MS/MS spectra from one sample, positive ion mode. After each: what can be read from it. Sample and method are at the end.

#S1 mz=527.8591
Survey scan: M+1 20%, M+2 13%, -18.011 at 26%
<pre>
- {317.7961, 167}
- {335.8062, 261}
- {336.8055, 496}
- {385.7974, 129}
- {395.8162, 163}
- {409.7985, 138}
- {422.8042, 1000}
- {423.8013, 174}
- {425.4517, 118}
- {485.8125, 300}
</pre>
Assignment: Reads as inorganic or metal-containing ion. Confidence 0.80. Retention time: 46.3 min. CE 30.

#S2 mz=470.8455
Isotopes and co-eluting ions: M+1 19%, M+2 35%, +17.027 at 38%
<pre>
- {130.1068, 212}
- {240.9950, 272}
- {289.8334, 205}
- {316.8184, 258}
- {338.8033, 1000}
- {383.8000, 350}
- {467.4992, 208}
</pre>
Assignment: Reads as inorganic or metal-containing ion. Confidence 0.65. Retention time: 46.3 min. CE 30.

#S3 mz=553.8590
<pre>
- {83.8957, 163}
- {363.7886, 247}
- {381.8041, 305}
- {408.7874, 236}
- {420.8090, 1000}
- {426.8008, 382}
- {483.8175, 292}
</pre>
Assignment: Reads as inorganic or metal-containing ion. Confidence 0.80. Retention time: 46.3 min. CE 30.

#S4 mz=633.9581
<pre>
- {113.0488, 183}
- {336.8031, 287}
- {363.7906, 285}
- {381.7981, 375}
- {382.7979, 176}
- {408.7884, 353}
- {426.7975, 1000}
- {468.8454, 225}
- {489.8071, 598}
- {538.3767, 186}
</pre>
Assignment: Reads as inorganic or metal-containing ion. Confidence 0.65. Retention time: 46.3 min. CE 30.

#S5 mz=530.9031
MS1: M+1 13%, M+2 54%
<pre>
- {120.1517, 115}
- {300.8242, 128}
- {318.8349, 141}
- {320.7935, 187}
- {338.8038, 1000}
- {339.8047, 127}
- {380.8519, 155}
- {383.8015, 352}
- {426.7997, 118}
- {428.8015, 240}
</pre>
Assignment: Reads as inorganic or metal-containing ion. Confidence 0.80. Retention time: 46.3 min. CE 30.

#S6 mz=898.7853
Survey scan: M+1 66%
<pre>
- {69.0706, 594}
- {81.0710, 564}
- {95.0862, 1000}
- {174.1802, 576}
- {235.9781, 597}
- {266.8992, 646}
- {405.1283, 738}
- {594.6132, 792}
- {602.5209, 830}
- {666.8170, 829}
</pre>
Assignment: Ion formula C57H104NO6+; adduct and structure open. This scan alone may not settle the call. Retention time: 46.4 min. CE 30.

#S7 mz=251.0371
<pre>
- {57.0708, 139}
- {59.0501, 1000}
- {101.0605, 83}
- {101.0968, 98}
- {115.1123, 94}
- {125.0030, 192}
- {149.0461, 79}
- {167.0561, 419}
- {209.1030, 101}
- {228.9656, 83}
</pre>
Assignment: Unassigned. The spectrum may be mixed. Retention time: 46.4 min. CE 30.

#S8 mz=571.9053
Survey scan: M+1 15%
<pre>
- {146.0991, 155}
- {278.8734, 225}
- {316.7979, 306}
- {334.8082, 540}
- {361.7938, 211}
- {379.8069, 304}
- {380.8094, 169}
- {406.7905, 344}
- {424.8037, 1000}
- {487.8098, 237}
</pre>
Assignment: Reads as inorganic or metal-containing ion. Confidence 0.80. Retention time: 46.7 min. CE 30.

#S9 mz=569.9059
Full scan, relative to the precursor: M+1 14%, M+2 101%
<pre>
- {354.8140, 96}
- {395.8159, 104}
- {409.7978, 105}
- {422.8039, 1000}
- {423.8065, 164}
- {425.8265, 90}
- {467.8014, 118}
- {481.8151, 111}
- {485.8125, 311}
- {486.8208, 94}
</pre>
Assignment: Reads as inorganic or metal-containing ion. Confidence 0.80. Retention time: 46.7 min. CE 30.

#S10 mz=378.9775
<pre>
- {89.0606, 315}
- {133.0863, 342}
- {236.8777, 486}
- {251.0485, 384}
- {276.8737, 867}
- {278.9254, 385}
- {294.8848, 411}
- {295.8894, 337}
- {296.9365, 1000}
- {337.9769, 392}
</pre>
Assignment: Reads as inorganic or metal-containing ion. Confidence 0.80. The spectrum may be mixed. Retention time: 46.7 min. CE 30.

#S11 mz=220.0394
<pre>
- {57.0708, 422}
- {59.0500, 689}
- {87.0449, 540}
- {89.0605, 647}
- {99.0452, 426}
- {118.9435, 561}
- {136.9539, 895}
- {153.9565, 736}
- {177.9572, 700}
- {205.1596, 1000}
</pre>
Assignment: Probably not a sample metabolite as such: iron adduct ion, FeC7H16O4+. Confidence 0.72. Retention time: 46.7 min. CE 30.

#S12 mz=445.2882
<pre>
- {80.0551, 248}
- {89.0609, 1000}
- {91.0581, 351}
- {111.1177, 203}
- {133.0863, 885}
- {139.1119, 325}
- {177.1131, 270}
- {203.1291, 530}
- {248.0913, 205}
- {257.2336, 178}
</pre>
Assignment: No confident match or formula. Retention time: 46.8 min. CE 30.

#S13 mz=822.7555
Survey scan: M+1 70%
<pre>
- {69.0705, 462} "C5H9+"
- {71.0862, 535} "C5H11+"
- {81.0705, 675} "C6H9+"
- {83.0862, 459} "C6H11+"
- {95.0861, 765} "C7H11+"
- {262.7912, 434}
- {313.2747, 517} "C19H37O3+"
- {549.4867, 1000}
- {551.5001, 977}
- {563.5012, 473}
</pre>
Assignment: Ion formula C51H100NO6+; adduct and structure open. Class: Glycerolipids. Confidence 1.00. Retention time: 46.8 min. CE 30.

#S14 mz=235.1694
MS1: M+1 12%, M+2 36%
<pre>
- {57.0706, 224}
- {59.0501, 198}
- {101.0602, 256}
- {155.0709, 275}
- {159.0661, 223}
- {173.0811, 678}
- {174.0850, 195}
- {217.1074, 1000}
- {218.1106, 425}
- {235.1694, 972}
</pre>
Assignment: Ion formula probably C15H23O2+. This spectrum alone may not be enough to confirm it. Some main peaks are unassigned, so the spectrum may be mixed. Retention time: 46.9 min. CE 30.

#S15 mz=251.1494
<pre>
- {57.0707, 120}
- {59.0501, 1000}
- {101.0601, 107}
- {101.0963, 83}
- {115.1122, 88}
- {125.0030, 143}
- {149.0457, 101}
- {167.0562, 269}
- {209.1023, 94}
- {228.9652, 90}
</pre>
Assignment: Unknown. The spectrum may be mixed. Retention time: 46.9 min. CE 30.

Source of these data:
Source given for the study: Reticulitermes speratus
Acquired on: Q Exactive
Sample: tissue: Queen food; organism: Reticulitermes speratus; isolate: QF_MT552
